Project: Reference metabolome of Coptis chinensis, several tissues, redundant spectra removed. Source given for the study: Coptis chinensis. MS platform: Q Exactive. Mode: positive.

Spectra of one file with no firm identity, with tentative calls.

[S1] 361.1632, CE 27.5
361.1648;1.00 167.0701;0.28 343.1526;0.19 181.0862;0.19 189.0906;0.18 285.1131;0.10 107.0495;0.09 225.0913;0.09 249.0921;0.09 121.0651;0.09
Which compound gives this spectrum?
Tentative composition C20H25O6+. Confidence 0.87.
Fragment ions: 361.1648 precursor; 285.1131 C17H17O4+ (loss of C3H8O2); 249.0921 C17H13O2+ (loss of C3H12O4); 225.0913 C15H13O2+ (loss of C5H12O4); 189.0906 C12H13O2+ (loss of C8H12O4); 181.0862 C10H13O3+ (loss of C10H12O3); 167.0701 C9H11O3+ (loss of C11H14O3); 121.0651 C8H9O+; 107.0495 C7H7O+

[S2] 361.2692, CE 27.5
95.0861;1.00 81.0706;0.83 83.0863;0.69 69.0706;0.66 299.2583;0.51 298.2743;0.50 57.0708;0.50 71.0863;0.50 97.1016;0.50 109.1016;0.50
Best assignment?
Small ions: 109.1016 C8H13+, 97.1016 C7H13+, 95.0861 C7H11+, 81.0706 C6H9+. No formula scored well. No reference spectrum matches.

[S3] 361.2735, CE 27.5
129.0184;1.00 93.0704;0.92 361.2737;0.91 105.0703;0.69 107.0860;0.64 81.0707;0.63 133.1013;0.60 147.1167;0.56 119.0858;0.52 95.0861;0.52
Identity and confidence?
Ion formula C23H37O3+; adduct and structure open. Confidence 1.00.
Fragment ions: 361.2737 precursor; 147.1167 C11H15+; 133.1013 C10H13+; 119.0858 C9H11+; 107.0860 C8H11+; 105.0703 C8H9+; 95.0861 C7H11+; 93.0704 C7H9+; 81.0707 C6H9+

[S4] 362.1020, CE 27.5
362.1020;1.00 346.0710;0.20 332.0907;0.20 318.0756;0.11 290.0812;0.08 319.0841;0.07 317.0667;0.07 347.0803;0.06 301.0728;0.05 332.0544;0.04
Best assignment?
Likely formula C21H15NO5 ([M+H]+, ion C21H16NO5+). Confidence 0.84.
Fragment ions: 362.1020 precursor; 347.0803 C20H13NO5+•; 346.0710 C20H12NO5+ (loss of CH4); 332.0907 C20H14NO4+ (loss of CH2O); 332.0544 C19H10NO5+ (loss of C2H6); 319.0841 C19H13NO4+•; 318.0756 C19H12NO4+ (loss of C2H4O); 301.0728 C19H11NO3+•; 290.0812 C18H12NO3+ (loss of C3H4O2)
Structure candidates, most likely first: COc1cc2cc(C=O)c3c4cc5c(cc4ncc3c2cc1OC)OCO5 as [M+H]+ 0.16; COc1cc2c(C=O)cc3c4cc5c(cc4ncc3c2cc1OC)OCO5 as [M+H]+ 0.15; Chelirubine, COc1cc2c(c3c[n+](C)c4c5cc6c(cc5ccc4c13)OCO6)OCO2 as [M]+ 0.06; Cn1cc2c(-c3ccc4c(c3)OCO4)c3c4c(ccc3cc2c1O)OCO4 as [M+H]+ 0.03; other 0.60

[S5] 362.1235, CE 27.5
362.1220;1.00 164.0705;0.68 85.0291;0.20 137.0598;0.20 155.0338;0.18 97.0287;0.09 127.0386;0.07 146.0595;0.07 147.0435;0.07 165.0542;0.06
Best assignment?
Tentative composition C18H20NO7+. Confidence 0.84.
Fragment ions: 362.1220 precursor; 165.0542 C9H9O3+ (loss of C9H11NO4); 164.0705 C9H10NO2+ (loss of C9H10O5); 155.0338 C7H7O4+; 147.0435 C9H7O2+; 146.0595 C9H8NO+; 137.0598 C8H9O2+; 127.0386 C6H7O3+; 97.0287 C5H5O2+; 85.0291 C4H5O2+

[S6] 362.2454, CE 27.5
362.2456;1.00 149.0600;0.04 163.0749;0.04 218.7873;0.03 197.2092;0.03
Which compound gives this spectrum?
Tentative composition C18H37NO4P+.

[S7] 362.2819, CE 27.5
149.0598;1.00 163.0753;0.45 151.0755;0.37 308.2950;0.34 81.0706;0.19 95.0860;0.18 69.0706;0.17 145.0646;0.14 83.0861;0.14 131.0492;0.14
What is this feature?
Small ions: 95.0860 C7H11+, 83.0861 C6H11+, 81.0706 C6H9+. Ranked ion formulas (unconfirmed): C19H41NO3P+ (score 0.21, explains 77%). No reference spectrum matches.

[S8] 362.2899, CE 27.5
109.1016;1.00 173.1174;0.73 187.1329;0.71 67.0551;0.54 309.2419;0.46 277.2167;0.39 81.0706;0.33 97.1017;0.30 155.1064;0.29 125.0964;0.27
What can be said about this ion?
Likely formula C19H36O5 ([M+NH4]+, ion C19H40NO5+). Likely class: Fatty Acyls. Confidence 0.99.
Fragment ions: 309.2419 C19H33O3+ (loss of 2 H2O + NH3); 277.2167 C18H29O2+ (loss of CH11NO3); 187.1329 C10H19O3+ (loss of C9H21NO2); 173.1174 C9H17O3+ (loss of C10H23NO2); 155.1064 C9H15O2+; 125.0964 C8H13O+; 109.1016 C8H13+; 97.1017 C7H13+; 81.0706 C6H9+; 67.0551 C5H7+

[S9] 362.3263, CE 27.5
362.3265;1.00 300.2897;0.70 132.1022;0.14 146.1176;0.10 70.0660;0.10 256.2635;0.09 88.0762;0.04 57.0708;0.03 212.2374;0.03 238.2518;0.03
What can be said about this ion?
[M+H]+ of C20H43NO4; a weak lead is CCCCCCCCCCCCN(CCOCCO)CCOCCO or something close to it. Confidence 0.55.
Fragment ions: 362.3265 precursor; 300.2897 C18H38NO2+ (loss of C2H6O2); 256.2635 C16H34NO+ (loss of C4H10O3); 212.2374 C14H30N+ (loss of C6H14O4); 146.1176 C7H16NO2+; 132.1022 C6H14NO2+; 88.0762 C4H10NO+; 70.0660 C4H8N+; 57.0708 C4H9+
Structure candidates for C20H43NO4 [M+H]+, most likely first: CCCCCCCCCCCCN(CCOCCO)CCOCCO 0.55; other 0.45

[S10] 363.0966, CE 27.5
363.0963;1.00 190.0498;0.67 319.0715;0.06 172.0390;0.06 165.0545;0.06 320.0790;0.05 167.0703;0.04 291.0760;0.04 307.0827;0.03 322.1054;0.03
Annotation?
Ranked ion formulas (unconfirmed): C12H19N4O7S+ (score 0.17, explains 89%). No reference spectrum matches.

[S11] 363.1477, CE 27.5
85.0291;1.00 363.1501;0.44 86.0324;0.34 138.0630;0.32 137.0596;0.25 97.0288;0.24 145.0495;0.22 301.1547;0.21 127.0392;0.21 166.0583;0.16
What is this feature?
Small ions: 127.0392 C6H7O3+, 97.0288 C5H5O2+, 85.0291 C4H5O2+. No formula scored well. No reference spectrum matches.

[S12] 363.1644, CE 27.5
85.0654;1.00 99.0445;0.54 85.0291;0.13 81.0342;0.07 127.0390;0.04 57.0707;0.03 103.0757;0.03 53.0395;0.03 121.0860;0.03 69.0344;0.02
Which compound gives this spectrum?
Tentative composition C16H27O9+. Confidence 0.85.
Fragment ions: 99.0445 C5H7O2+; 85.0654 C5H9O+; 85.0291 C4H5O2+; 81.0342 C5H5O+

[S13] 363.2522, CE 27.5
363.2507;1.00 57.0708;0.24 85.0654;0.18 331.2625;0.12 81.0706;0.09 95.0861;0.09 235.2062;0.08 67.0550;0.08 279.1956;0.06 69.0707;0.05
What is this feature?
Small ions: 95.0861 C7H11+, 85.0654 C5H9O+, 81.0706 C6H9+, 67.0550 C5H7+. No formula scored well. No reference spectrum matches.

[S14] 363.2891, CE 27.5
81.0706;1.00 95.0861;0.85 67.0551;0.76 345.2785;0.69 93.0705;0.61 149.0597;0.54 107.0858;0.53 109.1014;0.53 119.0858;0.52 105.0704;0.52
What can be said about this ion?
Likely formula C23H40O4 ([M+H-H2O]+, ion C23H39O3+). Confidence 0.72.
Fragment ions: 345.2785 C23H37O2+ (loss of H2O); 149.0597 C9H9O2+; 119.0858 C9H11+; 109.1014 C8H13+; 107.0858 C8H11+; 105.0704 C8H9+; 95.0861 C7H11+; 93.0705 C7H9+; 81.0706 C6H9+; 67.0551 C5H7+

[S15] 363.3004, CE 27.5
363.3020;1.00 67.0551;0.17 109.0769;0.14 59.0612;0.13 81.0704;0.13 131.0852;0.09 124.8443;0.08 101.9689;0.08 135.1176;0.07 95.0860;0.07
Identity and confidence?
Tentative composition C22H39N2O2+. Confidence 0.71.
Fragment ions: 363.3020 precursor; 135.1176 C10H15+; 131.0852 C10H11+; 109.0769 C6H9N2+; 95.0860 C7H11+; 81.0704 C6H9+; 67.0551 C5H7+; 59.0612 C2H7N2+

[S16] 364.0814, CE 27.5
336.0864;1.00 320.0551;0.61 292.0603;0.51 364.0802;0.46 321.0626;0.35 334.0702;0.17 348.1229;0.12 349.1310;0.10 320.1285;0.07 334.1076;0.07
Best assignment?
Tentative composition C20H14NO6+. Confidence 0.84.
Fragment ions: 364.0802 precursor; 336.0864 C19H14NO5+ (loss of CO); 334.0702 C19H12NO5+ (loss of CH2O); 321.0626 C18H11NO5+•; 320.0551 C18H10NO5+ (loss of C2H4O); 292.0603 C17H10NO4+ (loss of C3H4O2)

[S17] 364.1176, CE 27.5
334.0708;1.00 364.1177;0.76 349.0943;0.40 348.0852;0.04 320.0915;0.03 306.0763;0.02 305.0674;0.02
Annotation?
Likely formula C21H17NO5 ([M+H]+, ion C21H18NO5+). Confidence 0.86.
Fragment ions: 364.1177 precursor; 349.0943 C20H15NO5+•; 334.0708 C19H12NO5+ (loss of C2H6)
Structure candidates for C21H17NO5 [M+H]+, most likely first: 6,7,10-trimethoxy-2-pyridin-3-ylbenzo[h]chromen-4-one, COc1ccc(OC)c2c1c(OC)cc1c(=O)cc(-c3cccnc3)oc12 0.05; 6,7,10-trimethoxy-2-pyridin-4-ylbenzo[h]chromen-4-one, COc1ccc(OC)c2c1c(OC)cc1c(=O)cc(-c3ccncc3)oc12 0.04; 1,2,6-trimethoxy-[1,3]benzodioxolo[5,6-c]phenanthridine, COc1ccc2c(cnc3c4cc5c(cc4c(OC)cc23)OCO5)c1OC 0.04; other 0.87

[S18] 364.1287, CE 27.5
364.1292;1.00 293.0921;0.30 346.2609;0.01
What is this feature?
Tentative composition C20H18N3O4+. Confidence 0.90.
Fragment ions: 364.1292 precursor; 293.0921 C17H13N2O3+ (loss of C3H5NO)

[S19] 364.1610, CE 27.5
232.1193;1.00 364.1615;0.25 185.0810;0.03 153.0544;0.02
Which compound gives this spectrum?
Tentative composition C16H22N5O5+. Confidence 0.56.
Fragment ions: 364.1615 precursor; 232.1193 C11H14N5O+ (loss of C5H8O4)
Structure candidates for C16H21N5O5 [M+H]+, most likely first: OCC1OC(n2cnc3c(C=CN4CCOCC4)ncnc32)C(O)C1O 0.19; OCC1OC(n2cnc3c(NC4CCC5OC5C4)ncnc32)C(O)C1O 0.04; other 0.77

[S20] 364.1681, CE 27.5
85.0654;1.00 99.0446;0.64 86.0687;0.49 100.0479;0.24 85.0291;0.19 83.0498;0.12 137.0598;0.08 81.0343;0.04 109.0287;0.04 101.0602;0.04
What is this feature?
Small ions: 99.0446 C5H7O2+, 85.0654 C5H9O+, 85.0291 C4H5O2+, 83.0498 C5H7O+. No formula scored well. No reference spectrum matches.

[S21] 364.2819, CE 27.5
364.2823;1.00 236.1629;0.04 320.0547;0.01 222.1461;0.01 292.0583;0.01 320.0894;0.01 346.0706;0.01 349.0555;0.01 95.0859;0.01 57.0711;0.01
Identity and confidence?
Tentative composition C20H39NNaO3+.

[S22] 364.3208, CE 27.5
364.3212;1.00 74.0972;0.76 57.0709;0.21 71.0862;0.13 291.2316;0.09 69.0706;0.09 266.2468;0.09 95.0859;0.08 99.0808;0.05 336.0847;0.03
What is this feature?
Likely formula C23H41NO2 ([M+H]+, ion C23H42NO2+). Likely class: Fatty Acyls. Confidence 0.90.
Fragment ions: 364.3212 precursor; 291.2316 C19H31O2+ (loss of C4H11N); 99.0808 C6H11O+; 95.0859 C7H11+; 74.0972 C4H12N+; 71.0862 C5H11+; 69.0706 C5H9+; 57.0709 C4H9+

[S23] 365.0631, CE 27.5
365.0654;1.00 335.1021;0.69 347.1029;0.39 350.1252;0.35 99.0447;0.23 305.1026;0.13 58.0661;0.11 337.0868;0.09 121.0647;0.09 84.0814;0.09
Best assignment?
Small ions: 121.0647 C8H9O+, 99.0447 C5H7O2+, 84.0814 C5H10N+. No formula scored well. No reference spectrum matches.

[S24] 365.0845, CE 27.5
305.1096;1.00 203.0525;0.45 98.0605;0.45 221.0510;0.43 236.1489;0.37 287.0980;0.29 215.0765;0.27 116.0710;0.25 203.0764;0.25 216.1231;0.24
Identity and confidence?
Small ions: 116.0710 C5H10NO2+, 98.0605 C5H8NO+. No formula scored well. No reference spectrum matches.

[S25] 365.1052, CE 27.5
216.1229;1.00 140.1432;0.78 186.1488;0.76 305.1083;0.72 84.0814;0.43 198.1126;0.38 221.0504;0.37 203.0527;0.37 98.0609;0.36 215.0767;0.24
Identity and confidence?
Mass differences fit C6H10O5 to 203.0527. Small ions: 140.1432 C9H18N+, 84.0814 C5H10N+. No formula scored well. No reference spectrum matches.

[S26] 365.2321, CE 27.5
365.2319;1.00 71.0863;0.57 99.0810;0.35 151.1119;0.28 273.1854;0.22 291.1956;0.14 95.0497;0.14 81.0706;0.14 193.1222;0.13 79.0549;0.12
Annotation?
Small ions: 151.1119 C10H15O+, 99.0810 C6H11O+, 95.0497 C6H7O+, 81.0706 C6H9+, 79.0549 C6H7+. No formula scored well. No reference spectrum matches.

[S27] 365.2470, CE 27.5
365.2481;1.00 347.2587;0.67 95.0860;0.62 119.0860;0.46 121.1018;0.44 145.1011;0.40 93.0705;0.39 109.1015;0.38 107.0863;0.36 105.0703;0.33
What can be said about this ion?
Small ions: 145.1011 C11H13+, 121.1018 C9H13+, 119.0860 C9H11+, 109.1015 C8H13+, 107.0863 C8H11+, 105.0703 C8H9+, 95.0860 C7H11+, 93.0705 C7H9+. No formula scored well. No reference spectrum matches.

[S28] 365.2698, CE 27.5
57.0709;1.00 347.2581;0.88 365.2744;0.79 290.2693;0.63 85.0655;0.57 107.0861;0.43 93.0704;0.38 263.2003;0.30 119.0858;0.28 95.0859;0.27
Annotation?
Small ions: 119.0858 C9H11+, 107.0861 C8H11+, 95.0859 C7H11+, 93.0704 C7H9+, 85.0655 C5H9O+. No formula scored well. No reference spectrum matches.

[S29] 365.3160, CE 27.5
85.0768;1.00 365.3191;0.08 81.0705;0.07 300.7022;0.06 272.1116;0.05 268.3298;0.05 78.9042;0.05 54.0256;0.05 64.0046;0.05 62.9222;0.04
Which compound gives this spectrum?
Tentative composition C22H41N2O2+. Confidence 0.85.
Fragment ions: 365.3191 precursor; 85.0768 C4H9N2+; 81.0705 C6H9+
Structure candidates for C22H40N2O2 [M+H]+, most likely first: N-(4-aminobutanoyl)octadeca-9,12-dienamide, CCCCCC=CCC=CCCCCCCCC(=O)NC(=O)CCCN 0.11; CCOC(=O)C1CCC(N2CCN(C3CCC(C(C)C)CC3)CC2)CC1 0.04; other 0.85

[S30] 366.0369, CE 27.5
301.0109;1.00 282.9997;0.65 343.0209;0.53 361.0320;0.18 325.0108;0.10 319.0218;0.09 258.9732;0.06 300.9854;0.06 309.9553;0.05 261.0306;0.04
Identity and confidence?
Reads as metal adduct ion. Confidence 0.53.
